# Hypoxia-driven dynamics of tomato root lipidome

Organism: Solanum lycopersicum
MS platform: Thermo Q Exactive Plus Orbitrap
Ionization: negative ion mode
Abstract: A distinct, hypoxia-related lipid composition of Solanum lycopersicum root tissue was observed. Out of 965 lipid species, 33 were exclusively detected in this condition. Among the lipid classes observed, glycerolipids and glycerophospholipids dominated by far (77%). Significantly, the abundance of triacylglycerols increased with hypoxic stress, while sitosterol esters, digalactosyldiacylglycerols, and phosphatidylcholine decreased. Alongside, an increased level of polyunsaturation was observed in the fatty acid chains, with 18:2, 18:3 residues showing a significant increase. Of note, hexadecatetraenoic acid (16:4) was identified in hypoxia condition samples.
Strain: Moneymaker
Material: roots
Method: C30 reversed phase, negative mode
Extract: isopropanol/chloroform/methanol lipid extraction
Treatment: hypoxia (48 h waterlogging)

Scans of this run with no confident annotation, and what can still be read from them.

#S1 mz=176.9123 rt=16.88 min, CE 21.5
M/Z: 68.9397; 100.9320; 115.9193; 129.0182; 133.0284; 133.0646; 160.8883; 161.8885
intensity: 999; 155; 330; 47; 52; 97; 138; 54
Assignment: Likely inorganic or metal-containing ion. Confidence 0.80.

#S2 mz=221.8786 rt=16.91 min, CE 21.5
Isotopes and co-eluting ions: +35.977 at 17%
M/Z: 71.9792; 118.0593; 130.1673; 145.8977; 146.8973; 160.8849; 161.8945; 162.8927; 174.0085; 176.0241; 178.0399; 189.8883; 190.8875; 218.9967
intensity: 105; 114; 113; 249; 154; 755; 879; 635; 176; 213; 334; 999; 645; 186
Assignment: Likely inorganic or metal-containing ion. Confidence 0.80.

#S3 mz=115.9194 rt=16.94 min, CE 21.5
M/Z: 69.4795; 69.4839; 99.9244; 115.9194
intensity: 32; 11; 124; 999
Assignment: Likely inorganic or metal-containing ion. A better scan would help confirm this. Confidence 0.78.
